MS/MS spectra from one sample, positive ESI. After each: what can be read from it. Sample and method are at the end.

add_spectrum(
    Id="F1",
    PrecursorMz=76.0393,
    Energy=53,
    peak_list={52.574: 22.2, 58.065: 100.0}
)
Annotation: Tentative composition C2H6NO2+. This scan alone may not settle the call. Some main peaks are unassigned, so the spectrum may be mixed. Elutes at 1784 s.

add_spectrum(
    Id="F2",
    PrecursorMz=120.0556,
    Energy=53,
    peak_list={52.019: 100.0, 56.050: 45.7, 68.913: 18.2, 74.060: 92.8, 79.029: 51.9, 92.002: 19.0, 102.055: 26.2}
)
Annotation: Ion formula C6H6N3+; adduct and structure open. The spectrum may be mixed. Elutes at 1768 s.

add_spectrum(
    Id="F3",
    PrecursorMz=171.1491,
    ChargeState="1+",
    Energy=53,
    peak_list={55.055: (16.4, "C4H7+ (loss of C5H12N2O)"), 56.050: (19.6, "C3H6N+ (loss of C6H13NO)"), 56.943: 7.8, 71.013: 33.7, 72.044: (38.9, "C3H6NO+ (loss of C6H13N)"), 84.045: (100.0, "C4H6NO+ (loss of C5H13N)"), 88.039: 43.8, 89.071: (21.9, "C3H9N2O+ (loss of C6H10)"), 130.050: 32.0, 130.159: 17.0, 149.950: 8.8, 171.150: (26.5, "precursor")}
)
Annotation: C9H19N2O+; most likely C9H18N2O as [M+H]+. No structure assigned. (p = 0.86). Elutes at 1775 s.
Candidates for C9H18N2O [M+H]+, with the chance of each: 3-Cyclohexyl-1,1-dimethylurea, CN(C)C(=O)NC1CCCCC1: 38% | N,N,4,4,6-pentamethyl-5,6-dihydro-1,3-oxazin-2-amine, CC1CC(C)(C)N=C(N(C)C)O1: 4% | other: 58%

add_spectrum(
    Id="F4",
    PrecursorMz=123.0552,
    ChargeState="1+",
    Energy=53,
    peak_list={55.014: 3.8, 80.050: (43.3, "C5H6N+ (loss of HNCO)"), 95.060: (6.4, "C5H7N2+ (loss of CO)"), 96.045: (11.8, "C5H6NO+ (loss of HCN)"), 102.100: 4.5, 123.055: (100.0, "precursor")}
)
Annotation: [M+H]+ of C6H6N2O, probably Nicotinamide, NC(=O)c1cccnc1. Likely class: Pyridines and derivatives. (p = 0.70). Elutes at 1761 s.
Candidates for C6H6N2O [M+H]+, with the chance of each: Nicotinamide, NC(=O)c1cccnc1: 70% | Isonicotinamide, NC(=O)c1ccncc1: 4% | other: 26%

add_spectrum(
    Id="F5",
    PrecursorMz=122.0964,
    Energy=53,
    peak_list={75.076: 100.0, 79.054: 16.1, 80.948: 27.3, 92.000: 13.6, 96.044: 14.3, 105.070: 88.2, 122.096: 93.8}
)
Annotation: Ion formula C8H12N+; adduct and structure open. The spectrum may be mixed. Elutes at 1778 s.

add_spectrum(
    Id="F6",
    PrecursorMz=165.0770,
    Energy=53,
    peak_list={55.029: (3.9, "C2H3N2+ (loss of C5H6N2O)"), 59.068: 5.7, 69.045: (7.0, "C3H5N2+ (loss of C4H4N2O)"), 77.091: 16.2, 81.045: (7.9, "C4H5N2+ (loss of C3H4N2O)"), 82.945: 6.1, 95.042: 3.7, 108.056: (8.8, "C5H6N3+ (loss of C2H3NO)"), 114.995: 4.2, 124.051: (11.8, "C5H6N3O+ (loss of C2H3N)"), 165.077: (100.0, "precursor")}
)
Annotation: Ion formula C7H9N4O+; adduct and structure open. (p = 0.96). Elutes at 1774 s.

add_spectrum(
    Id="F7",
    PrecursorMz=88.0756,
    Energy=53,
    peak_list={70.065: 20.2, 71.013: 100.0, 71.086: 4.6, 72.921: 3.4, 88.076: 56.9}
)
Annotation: C4H10NO+; most likely C4H9NO as [M+H]+. No structure assigned. The spectrum may be mixed. Elutes at 1771 s.

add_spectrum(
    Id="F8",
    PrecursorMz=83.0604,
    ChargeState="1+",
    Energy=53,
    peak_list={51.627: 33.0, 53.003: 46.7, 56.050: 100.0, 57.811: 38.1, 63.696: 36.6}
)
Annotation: C4H7N2+; most likely C4H6N2 as [M+H]+. No structure assigned. Some main peaks are unassigned, so the spectrum may be mixed. Elutes at 1777 s.

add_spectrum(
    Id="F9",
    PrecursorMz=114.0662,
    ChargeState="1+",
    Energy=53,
    peak_list={72.045: (1.5, "C3H6NO+ (loss of CH2N2)"), 86.071: (6.4, "C3H8N3+ (loss of CO)"), 104.082: 3.6, 114.066: (100.0, "precursor")}
)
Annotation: [M+H]+ of C4H7N3O, probably Creatinine, CN1CC(=O)NC1=N. (p = 0.71). Elutes at 1771 s.
Candidates, with the chance of each: Creatinine, CN1CC(=O)NC1=N as [M+H]+: 71% | Creatine, CN(CC(=O)O)C(=N)N as [M+H-H2O]+: 5% | other: 24%

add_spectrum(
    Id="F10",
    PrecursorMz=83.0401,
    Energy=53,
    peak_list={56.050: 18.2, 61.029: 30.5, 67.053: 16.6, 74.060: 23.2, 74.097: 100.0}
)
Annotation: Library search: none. No confident formula. The spectrum may be mixed. Elutes at 1765 s.

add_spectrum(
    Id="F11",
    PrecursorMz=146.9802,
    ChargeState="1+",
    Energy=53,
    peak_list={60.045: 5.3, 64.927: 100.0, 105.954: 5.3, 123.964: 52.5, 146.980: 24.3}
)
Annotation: Likely inorganic or metal-containing ion. (p = 0.80). Elutes at 1771 s.

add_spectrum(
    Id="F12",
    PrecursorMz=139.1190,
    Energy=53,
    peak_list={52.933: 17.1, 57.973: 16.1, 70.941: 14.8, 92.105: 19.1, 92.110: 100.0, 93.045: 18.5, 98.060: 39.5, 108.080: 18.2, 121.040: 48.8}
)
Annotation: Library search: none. No confident formula. Elutes at 1778 s.

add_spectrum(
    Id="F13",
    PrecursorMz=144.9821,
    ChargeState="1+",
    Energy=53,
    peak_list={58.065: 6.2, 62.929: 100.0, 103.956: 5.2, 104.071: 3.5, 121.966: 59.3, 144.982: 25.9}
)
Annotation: Likely inorganic or metal-containing ion. (p = 0.80). Elutes at 1768 s.

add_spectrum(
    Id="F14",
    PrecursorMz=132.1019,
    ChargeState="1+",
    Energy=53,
    peak_list={58.066: 2.4, 69.070: (7.7, "C5H9+ (loss of CH5NO2)"), 86.097: (100.0, "C5H12N+ (loss of CH2O2)"), 90.055: (7.6, "C3H8NO2+ (loss of C3H6)"), 92.004: 2.7, 132.102: (4.3, "precursor")}
)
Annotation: [M+H]+ of C6H13NO2; a weak lead is Leucine, CC(C)CC(N)C(=O)O or something close to it. Likely class: Carboxylic acids and derivatives. (p = 0.55). Elutes at 1767 s.
Candidates for C6H13NO2 [M+H]+, with the chance of each: Leucine, CC(C)CC(N)C(=O)O: 39% | Isoleucine, CCC(C)C(N)C(=O)O: 10% | other: 51%

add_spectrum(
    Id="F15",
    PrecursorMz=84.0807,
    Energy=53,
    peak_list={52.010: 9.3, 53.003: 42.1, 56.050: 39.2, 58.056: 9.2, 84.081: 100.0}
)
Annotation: Ion formula C5H10N+; adduct and structure open. May be an in-source fragment. The spectrum may be mixed. Elutes at 1767 s.

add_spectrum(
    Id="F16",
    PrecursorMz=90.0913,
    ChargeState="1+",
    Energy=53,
    peak_list={56.050: 2.0, 57.058: 2.6, 70.065: 11.9, 72.081: (100.0, "C4H10N+ (loss of H2O)"), 90.091: (53.6, "precursor")}
)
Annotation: [M+H]+ of C4H11NO, probably Dimethylethanolamine, CN(C)CCO. Likely class: Organonitrogen compounds. (p = 0.77). Elutes at 1780 s.
Candidates for C4H11NO [M+H]+, with the chance of each: Dimethylethanolamine, CN(C)CCO: 77% | other: 23%

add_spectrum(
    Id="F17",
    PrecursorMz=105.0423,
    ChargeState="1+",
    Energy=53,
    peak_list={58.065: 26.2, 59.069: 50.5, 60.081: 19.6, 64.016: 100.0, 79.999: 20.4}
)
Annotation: Tentative composition C4H6N2Na+. Elutes at 1784 s.

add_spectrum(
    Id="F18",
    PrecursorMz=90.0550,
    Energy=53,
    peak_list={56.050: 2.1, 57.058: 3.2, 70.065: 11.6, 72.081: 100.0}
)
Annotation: Ion formula C3H8NO2+; adduct and structure open. Some main peaks are unassigned, so the spectrum may be mixed. The spectrum may be mixed. Elutes at 1780 s.

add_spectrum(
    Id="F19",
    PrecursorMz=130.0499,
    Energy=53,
    peak_list={57.070: 4.3, 70.029: (4.1, "C3H4NO+ (loss of C2H4O2)"), 71.013: (73.4, "C3H3O2+ (loss of C2H5NO)"), 74.097: 3.0, 84.045: 2.2, 84.081: 7.8, 85.040: 6.6, 88.039: (100.0, "C3H6NO2+ (loss of C2H2O)")}
)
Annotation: C5H8NO3+; most likely C5H7NO3 as [M+H]+. No structure assigned. (p = 0.88) The spectrum may be mixed. Elutes at 1775 s.

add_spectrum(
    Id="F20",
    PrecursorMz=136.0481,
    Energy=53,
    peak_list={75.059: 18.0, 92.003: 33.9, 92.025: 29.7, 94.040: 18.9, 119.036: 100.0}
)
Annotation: Ion formula C4H7N3NaO+; adduct and structure open. Another ion of the same compound would help confirm this. The spectrum may be mixed. Elutes at 1777 s.

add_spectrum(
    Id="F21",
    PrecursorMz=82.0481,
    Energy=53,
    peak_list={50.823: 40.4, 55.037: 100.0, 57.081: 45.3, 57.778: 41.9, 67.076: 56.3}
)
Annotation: Ion formula C4H5N2+; adduct and structure open. What was isolated is the M+1 isotope of that ion. Elutes at 1771 s.

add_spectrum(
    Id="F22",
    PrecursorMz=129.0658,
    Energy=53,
    peak_list={56.050: (8.5, "C3H6N+ (loss of C2H3NO2)"), 70.065: (15.4, "C4H8N+ (loss of CHNO2)"), 71.013: (82.0, "C3H3O2+ (loss of C2H6N2)"), 76.085: 6.5, 83.060: (19.0, "C4H7N2+ (loss of CH2O2)"), 88.039: (81.2, "C3H6NO2+ (loss of C2H3N)"), 88.076: 100.0, 99.103: 6.2, 129.066: (8.1, "precursor")}
)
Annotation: Ion formula C5H9N2O2+; adduct and structure open. Likely class: Carboxylic acids and derivatives. (p = 1.00). Elutes at 1768 s.

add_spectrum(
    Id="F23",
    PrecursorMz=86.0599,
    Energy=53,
    peak_list={58.065: (23.7, "C3H8N+ (loss of CO)"), 80.114: 5.1, 86.060: (100.0, "precursor")}
)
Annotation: Ion formula C4H8NO+; adduct and structure open. This scan alone may not settle the call. (p = 0.97). Elutes at 1771 s.

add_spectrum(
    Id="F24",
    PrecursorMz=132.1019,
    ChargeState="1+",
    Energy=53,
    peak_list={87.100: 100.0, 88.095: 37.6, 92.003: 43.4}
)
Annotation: Ion formula C6H14NO2+; adduct and structure open. Some main peaks are unassigned, so the spectrum may be mixed. Elutes at 1775 s.

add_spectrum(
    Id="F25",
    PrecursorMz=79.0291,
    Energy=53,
    peak_list={50.318: 6.2, 51.985: 7.0, 52.019: (100.0, "C3H2N+ (loss of HCN)"), 56.300: 6.6, 69.608: 7.7, 71.155: 7.6, 79.029: (12.7, "precursor")}
)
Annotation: C4H3N2+; most likely C4H2N2 as [M+H]+. No structure assigned. This scan alone may not settle the call. (p = 0.89). Elutes at 1781 s.
Candidates for C4H2N2 [M+H]+, with the chance of each: fumaronitrile, N#CC=CC#N: 30% | other: 70%

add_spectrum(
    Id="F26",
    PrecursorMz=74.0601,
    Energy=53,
    peak_list={56.050: (36.2, "C3H6N+ (loss of H2O)"), 57.034: (26.7, "C3H5O+ (loss of NH3)"), 57.070: 18.0, 74.060: (100.0, "precursor")}
)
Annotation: C3H8NO+; most likely C3H7NO as [M+H]+. No structure assigned. (p = 0.90) The spectrum may be mixed. Elutes at 1765 s.
Candidates for C3H7NO [M+H]+, with the chance of each: Aminoacetone, CC(=O)CN: 32% | other: 68%

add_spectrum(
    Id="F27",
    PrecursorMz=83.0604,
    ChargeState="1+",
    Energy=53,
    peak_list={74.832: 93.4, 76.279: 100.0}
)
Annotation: Ion formula C4H7N2+; adduct and structure open. This scan alone may not settle the call. Some main peaks are unassigned, so the spectrum may be mixed. Elutes at 1778 s.

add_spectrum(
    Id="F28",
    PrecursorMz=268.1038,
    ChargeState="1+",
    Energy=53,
    peak_list={94.040: (5.9, "C4H4N3+ (loss of C6H10N2O4)"), 119.036: (12.6, "C5H3N4+ (loss of C5H11NO4)"), 136.062: (100.0, "C5H6N5+ protonated adenine"), 137.046: (4.8, "C5H5N4O+ (loss of C5H9NO3)"), 244.923: 4.2, 268.104: (15.0, "precursor")}
)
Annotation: [M+H]+ of C10H13N5O4, probably Adenosine, Nc1ncnc2c1ncn2C1OC(CO)C(O)C1O. Likely class: Purine nucleosides. (p = 0.84). Elutes at 1778 s.
Candidates for C10H13N5O4 [M+H]+, with the chance of each: Adenosine, Nc1ncnc2c1ncn2C1OC(CO)C(O)C1O: 84% | other: 16%

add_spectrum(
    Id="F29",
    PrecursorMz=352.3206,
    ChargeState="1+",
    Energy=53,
    peak_list={55.055: (6.8, "C4H7+"), 67.054: (29.3, "C5H7+"), 69.070: (4.9, "C5H9+"), 70.065: (8.8, "C4H8N+"), 72.081: (79.4, "C4H10N+"), 79.054: (5.7, "C6H7+"), 81.070: (15.2, "C6H9+"), 90.091: (14.4, "C4H12NO+"), 95.086: (10.8, "C7H11+"), 95.885: 3.6, 114.066: 5.2, 352.321: (100.0, "precursor")}
)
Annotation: [M+H]+ of C22H41NO2; a weak lead is 2-(dimethylamino)ethyl (9Z,12Z)-octadeca-9,12-dienoate, CCCCCC=CCC=CCCCCCCCC(=O)OCCN(C)C or something close to it. Likely class: Fatty Acyls. (p = 0.56). Elutes at 1777 s.
Candidates for C22H41NO2 [M+H]+, with the chance of each: 2-(dimethylamino)ethyl (9Z,12Z)-octadeca-9,12-dienoate, CCCCCC=CCC=CCCCCCCCC(=O)OCCN(C)C: 56% | N-(1-hydroxybutan-2-yl)octadeca-9,12-dienamide, CCCCCC=CCC=CCCCCCCCC(=O)NC(CC)CO: 5% | other: 39%

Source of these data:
Acquired on: Thermo Q Exactive Orbitrap
Sample metadata: run type: pooled QC; material: Duodenum; chromatography: HILIC; Merck SeQuant ZIC-HILIC (150 x 2.1 mm, 5 µm); treatment group: Quality Control; sample source: Quality Control
Title: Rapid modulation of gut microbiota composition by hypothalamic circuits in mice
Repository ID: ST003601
